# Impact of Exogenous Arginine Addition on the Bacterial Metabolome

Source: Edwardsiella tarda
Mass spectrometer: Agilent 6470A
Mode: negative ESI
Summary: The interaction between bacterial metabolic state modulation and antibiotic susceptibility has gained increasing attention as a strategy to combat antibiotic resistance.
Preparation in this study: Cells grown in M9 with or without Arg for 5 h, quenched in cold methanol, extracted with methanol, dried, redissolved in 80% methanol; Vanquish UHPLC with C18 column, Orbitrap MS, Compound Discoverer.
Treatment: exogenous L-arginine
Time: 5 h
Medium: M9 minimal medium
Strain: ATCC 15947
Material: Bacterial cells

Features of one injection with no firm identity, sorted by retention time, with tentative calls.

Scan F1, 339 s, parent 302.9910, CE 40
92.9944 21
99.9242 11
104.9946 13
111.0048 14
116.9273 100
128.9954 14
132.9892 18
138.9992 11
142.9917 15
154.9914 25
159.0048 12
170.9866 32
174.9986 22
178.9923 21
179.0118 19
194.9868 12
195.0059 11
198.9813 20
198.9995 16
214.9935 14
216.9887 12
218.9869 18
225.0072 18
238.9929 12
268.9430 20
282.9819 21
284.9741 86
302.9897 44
No annotation. The spectrum may be mixed.

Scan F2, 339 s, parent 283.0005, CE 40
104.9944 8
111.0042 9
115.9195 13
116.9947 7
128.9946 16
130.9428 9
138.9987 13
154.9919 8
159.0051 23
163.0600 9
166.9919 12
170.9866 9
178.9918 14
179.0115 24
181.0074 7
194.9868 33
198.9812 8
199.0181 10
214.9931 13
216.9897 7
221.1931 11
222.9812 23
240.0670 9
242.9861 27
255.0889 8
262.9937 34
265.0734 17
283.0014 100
Mass differences fit HF to 262.9937. The spectrum may be mixed.

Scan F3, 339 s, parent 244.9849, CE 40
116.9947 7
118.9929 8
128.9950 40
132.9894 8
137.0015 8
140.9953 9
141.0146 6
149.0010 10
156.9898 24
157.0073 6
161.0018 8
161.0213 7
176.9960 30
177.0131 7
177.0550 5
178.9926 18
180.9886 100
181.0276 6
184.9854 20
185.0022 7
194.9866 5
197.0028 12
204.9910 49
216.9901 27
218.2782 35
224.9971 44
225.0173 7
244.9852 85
Best ion formula, uncertain: C8F7O-. Another ion of the same compound would help confirm this. The spectrum may be mixed.

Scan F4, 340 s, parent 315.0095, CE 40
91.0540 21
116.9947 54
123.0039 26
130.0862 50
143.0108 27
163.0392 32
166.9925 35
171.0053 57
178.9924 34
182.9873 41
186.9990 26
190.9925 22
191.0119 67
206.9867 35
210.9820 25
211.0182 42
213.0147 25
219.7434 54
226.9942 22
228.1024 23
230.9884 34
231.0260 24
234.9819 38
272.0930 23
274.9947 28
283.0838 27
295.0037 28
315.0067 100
Mass differences fit HF to 295.0037. The spectrum may be mixed.

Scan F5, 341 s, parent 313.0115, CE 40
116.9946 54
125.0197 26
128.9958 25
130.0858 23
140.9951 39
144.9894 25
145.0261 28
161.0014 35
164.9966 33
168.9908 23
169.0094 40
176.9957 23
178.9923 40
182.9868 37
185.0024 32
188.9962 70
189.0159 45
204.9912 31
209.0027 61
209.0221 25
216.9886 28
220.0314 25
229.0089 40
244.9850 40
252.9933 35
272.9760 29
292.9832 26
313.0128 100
Candidate ion formulas, none certain: C11H9N2O7S-, score 0.09. The spectrum may be mixed.

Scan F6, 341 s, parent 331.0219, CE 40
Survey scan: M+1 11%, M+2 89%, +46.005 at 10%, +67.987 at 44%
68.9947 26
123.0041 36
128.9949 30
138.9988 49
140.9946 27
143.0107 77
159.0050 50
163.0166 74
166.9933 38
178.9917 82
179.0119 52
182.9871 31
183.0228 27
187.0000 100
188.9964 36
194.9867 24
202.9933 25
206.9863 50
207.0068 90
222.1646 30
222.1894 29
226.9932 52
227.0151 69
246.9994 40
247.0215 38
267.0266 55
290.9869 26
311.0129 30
Candidate ion formulas, none certain: C12H9F2N2O5S-, score 0.34. Mass differences fit HF to 311.0129.

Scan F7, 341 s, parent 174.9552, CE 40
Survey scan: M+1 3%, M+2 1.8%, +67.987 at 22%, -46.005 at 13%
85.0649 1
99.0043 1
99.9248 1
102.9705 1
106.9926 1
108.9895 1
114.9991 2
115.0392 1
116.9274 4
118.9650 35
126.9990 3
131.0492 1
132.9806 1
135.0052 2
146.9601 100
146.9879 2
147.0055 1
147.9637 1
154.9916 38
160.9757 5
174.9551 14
Likely inorganic or metal-containing ion.

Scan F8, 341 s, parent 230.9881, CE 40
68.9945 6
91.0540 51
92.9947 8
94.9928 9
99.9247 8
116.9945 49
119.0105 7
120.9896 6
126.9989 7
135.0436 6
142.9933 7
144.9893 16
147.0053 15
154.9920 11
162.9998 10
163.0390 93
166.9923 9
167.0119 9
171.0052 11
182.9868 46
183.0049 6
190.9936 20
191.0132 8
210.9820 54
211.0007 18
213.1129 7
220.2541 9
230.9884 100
C7HF6O2-; most likely C7H2F6O2 as [M-H]-. No structure assigned. The spectrum may be mixed.
